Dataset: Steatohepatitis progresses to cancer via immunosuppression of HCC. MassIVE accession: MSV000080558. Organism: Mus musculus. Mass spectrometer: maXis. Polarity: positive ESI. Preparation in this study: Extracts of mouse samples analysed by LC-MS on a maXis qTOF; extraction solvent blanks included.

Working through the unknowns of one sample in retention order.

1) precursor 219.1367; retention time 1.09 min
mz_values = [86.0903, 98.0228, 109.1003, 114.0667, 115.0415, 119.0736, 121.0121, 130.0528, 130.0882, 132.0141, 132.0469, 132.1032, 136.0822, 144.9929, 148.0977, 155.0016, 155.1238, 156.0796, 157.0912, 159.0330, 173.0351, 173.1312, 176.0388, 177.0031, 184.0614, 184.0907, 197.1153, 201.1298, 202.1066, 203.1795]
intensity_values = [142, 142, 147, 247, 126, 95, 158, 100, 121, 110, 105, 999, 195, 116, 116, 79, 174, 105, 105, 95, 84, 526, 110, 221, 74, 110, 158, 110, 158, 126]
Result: Mass differences fit CH2O2 to 173.1312. Small ions: 148.0977 C6H14NO3+, 132.1032 C6H14NO2+. Formula: undetermined. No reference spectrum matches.

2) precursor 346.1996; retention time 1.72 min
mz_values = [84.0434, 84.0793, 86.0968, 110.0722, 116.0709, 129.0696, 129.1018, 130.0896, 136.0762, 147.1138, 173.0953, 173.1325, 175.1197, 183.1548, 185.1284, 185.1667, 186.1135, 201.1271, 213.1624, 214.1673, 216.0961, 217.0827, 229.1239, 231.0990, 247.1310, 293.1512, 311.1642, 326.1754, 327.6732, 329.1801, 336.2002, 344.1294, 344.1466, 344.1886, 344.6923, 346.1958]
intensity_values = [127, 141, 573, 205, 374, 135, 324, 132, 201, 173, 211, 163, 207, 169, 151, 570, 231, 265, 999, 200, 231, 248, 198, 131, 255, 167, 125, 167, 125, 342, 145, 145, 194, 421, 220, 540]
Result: Small ions: 173.1325 C13H17+, 129.0696 C10H9+, 116.0709 C5H10NO2+, 86.0968 C5H12N+. Formula: undetermined. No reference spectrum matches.

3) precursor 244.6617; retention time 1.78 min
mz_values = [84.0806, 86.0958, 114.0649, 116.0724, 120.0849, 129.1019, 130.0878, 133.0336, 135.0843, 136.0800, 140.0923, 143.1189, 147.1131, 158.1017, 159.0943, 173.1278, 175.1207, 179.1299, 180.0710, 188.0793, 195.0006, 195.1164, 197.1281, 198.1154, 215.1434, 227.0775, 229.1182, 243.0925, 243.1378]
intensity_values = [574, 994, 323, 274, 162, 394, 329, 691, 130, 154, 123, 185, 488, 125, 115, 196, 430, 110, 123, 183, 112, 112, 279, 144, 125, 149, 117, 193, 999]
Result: Formula: undetermined. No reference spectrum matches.

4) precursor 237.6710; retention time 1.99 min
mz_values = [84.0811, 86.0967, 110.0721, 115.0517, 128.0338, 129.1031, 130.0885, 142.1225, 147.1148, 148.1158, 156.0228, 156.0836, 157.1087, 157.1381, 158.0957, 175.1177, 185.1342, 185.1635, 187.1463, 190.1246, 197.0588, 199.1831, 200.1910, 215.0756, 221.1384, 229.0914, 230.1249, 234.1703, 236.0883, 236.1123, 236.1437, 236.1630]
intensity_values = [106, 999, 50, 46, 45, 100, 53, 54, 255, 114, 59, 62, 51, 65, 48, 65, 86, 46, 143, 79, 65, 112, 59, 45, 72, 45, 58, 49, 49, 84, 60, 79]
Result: Formula: undetermined. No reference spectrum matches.

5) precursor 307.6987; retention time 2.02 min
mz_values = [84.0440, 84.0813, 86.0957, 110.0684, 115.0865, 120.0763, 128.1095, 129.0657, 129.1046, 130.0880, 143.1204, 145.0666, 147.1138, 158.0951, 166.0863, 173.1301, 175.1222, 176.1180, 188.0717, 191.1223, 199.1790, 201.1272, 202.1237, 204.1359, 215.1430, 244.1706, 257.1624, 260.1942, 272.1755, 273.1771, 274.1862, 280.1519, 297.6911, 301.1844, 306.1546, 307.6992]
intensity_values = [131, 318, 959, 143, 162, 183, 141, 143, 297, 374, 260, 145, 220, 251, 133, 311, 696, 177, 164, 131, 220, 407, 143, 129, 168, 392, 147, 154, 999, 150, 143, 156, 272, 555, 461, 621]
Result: Small ions: 84.0813 C5H10N+, 84.0440 C4H6NO+. Formula: undetermined. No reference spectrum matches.

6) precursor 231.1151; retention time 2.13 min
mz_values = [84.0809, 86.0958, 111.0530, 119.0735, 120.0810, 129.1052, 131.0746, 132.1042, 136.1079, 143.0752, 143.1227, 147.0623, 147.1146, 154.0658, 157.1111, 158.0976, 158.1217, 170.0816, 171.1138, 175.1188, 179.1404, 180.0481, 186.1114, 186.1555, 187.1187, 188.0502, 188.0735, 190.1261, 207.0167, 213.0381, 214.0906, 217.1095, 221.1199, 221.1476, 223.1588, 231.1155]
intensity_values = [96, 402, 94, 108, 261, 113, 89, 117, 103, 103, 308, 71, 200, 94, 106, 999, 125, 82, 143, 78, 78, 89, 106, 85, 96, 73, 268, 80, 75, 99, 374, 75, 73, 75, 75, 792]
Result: Small ions: 158.0976 C11H12N+, 84.0809 C5H10N+. Formula: undetermined. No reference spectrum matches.

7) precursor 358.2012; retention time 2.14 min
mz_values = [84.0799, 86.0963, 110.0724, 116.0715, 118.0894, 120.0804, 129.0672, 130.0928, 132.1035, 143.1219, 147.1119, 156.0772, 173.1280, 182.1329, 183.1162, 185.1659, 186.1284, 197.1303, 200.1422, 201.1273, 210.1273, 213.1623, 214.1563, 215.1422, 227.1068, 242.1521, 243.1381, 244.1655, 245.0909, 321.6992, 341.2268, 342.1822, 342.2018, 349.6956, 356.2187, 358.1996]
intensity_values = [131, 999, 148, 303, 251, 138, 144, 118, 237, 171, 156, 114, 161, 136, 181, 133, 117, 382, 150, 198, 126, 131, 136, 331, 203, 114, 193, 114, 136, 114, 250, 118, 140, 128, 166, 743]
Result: Small ions: 156.0772 C6H10N3O2+, 120.0804 C8H10N+, 116.0715 C5H10NO2+, 86.0963 C5H12N+. Formula: undetermined. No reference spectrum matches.

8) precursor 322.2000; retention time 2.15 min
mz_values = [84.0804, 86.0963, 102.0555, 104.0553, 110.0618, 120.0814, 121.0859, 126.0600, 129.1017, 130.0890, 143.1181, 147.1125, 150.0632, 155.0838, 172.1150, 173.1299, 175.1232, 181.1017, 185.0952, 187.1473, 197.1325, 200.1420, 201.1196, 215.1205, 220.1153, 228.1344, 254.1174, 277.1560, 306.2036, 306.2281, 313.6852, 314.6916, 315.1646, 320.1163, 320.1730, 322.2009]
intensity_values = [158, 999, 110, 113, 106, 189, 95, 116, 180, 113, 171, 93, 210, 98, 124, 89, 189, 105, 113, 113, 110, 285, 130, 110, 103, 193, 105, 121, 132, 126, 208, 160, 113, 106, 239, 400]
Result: Small ions: 147.1125 C6H15N2O2+, 121.0859 C5H13O3+, 120.0814 C8H10N+, 102.0555 C4H8NO2+, 86.0963 C5H12N+, 84.0804 C5H10N+. Formula: undetermined. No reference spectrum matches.

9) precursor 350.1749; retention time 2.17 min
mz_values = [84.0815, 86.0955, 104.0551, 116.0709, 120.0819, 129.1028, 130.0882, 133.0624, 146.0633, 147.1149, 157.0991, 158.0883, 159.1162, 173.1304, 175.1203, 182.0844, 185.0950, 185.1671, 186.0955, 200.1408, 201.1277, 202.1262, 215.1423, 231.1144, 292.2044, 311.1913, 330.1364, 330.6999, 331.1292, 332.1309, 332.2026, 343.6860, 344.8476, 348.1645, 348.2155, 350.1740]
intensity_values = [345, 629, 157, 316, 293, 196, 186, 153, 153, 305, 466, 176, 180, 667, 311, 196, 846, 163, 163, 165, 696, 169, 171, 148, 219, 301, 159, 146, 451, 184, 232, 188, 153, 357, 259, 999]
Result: The ion is C14H28N3O5S+. This scan alone may not settle the call.

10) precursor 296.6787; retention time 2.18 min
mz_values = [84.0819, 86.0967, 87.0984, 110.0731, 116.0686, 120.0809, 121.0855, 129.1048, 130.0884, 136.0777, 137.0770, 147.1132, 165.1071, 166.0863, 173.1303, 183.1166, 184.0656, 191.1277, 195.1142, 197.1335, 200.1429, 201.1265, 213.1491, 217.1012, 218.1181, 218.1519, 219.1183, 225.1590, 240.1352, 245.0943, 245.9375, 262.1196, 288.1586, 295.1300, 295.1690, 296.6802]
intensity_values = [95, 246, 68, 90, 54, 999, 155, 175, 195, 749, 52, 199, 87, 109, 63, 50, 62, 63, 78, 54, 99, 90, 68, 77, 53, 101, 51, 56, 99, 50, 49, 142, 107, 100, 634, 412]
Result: Small ions: 86.0967 C5H12N+, 84.0819 C5H10N+. Formula: undetermined. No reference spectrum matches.

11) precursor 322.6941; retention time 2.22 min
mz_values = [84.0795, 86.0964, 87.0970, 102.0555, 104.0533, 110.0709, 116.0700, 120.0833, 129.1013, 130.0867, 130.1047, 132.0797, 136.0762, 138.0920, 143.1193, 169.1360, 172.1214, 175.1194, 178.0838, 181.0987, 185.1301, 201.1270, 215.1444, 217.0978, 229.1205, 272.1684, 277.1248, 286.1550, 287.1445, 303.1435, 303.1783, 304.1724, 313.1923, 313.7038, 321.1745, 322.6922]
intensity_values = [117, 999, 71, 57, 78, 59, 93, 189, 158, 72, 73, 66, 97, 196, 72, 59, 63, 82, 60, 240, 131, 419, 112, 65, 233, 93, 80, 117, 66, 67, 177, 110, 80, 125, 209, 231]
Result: Small ions: 110.0709 C5H8N3+, 102.0555 C4H8NO2+, 86.0964 C5H12N+. Formula: undetermined. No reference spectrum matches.

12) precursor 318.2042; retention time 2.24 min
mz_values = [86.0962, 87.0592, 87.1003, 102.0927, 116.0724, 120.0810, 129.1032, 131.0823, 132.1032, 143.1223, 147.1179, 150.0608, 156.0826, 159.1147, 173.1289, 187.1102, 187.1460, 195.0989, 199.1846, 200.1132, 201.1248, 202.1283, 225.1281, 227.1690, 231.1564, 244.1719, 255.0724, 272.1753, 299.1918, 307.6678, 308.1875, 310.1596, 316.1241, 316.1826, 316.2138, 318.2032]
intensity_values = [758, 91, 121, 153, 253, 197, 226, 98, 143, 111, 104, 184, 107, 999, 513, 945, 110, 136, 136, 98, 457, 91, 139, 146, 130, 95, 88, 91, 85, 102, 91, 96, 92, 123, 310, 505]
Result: Likely formula C14H27N3O5 ([M+H]+, ion C14H28N3O5+). This scan alone may not settle the call. Estimated probability 0.93.
Fragment ions: 318.2032 C14H28N3O5+ (precursor); 201.1248 C9H17N2O3+; 195.0989 C6H15N2O5+; 187.1102 C11H13N3+•; 173.1289 C8H17N2O2+; 147.1179 C11H15+; 132.1032 C6H14NO2+; 131.0823 C5H11N2O2+; 129.1032 C6H13N2O+; 120.0810 C8H10N+; 86.0962 C5H12N+

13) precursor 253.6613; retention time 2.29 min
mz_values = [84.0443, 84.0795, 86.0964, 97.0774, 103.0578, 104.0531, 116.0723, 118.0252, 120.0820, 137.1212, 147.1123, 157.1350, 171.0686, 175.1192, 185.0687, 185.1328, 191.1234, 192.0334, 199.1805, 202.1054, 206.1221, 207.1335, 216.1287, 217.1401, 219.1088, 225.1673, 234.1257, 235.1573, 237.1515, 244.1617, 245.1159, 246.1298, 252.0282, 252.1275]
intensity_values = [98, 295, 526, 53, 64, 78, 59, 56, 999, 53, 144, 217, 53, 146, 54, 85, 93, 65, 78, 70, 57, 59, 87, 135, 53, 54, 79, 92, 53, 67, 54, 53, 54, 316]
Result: Formula: undetermined. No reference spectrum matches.

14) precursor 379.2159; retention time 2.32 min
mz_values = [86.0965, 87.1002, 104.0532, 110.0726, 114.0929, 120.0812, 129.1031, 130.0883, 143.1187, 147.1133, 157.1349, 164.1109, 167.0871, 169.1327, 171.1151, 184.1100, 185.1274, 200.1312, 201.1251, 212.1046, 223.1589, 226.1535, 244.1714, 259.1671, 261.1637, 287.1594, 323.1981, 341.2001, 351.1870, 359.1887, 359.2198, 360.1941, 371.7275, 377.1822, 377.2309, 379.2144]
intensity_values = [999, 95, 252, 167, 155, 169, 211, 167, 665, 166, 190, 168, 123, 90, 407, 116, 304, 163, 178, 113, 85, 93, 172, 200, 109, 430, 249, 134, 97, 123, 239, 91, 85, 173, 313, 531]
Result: Small ions: 167.0871 C13H11+, 157.1349 C8H17N2O+, 147.1133 C6H15N2O2+, 143.1187 C7H15N2O+, 129.1031 C6H13N2O+, 120.0812 C8H10N+, 86.0965 C5H12N+. Formula: undetermined. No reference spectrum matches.

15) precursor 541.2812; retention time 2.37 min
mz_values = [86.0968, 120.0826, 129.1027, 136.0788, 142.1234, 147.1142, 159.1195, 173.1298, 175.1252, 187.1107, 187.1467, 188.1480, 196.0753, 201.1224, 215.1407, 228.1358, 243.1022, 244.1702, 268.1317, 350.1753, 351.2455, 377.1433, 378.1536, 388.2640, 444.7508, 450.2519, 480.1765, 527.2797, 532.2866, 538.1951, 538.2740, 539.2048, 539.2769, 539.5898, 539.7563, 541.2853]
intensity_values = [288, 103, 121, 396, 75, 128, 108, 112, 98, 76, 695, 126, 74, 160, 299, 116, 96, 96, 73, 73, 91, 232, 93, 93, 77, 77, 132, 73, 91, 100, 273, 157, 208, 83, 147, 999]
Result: Small ions: 142.1234 C8H16NO+, 86.0968 C5H12N+. Formula: undetermined. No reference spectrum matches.

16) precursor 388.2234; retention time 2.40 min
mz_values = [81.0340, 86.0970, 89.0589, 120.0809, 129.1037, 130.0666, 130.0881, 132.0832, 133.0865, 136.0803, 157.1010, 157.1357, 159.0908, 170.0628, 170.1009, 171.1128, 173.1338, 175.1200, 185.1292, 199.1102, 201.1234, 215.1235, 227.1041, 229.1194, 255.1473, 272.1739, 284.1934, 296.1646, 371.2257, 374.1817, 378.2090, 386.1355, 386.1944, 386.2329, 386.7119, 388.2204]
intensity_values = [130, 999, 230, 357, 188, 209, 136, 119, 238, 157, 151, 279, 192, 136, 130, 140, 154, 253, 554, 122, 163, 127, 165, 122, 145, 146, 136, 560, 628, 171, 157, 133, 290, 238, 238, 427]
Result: Small ions: 173.1338 C13H17+, 157.1010 C12H13+, 133.0865 C6H13O3+, 120.0809 C8H10N+, 86.0970 C5H12N+, 81.0340 C5H5O+. Formula: undetermined. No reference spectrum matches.
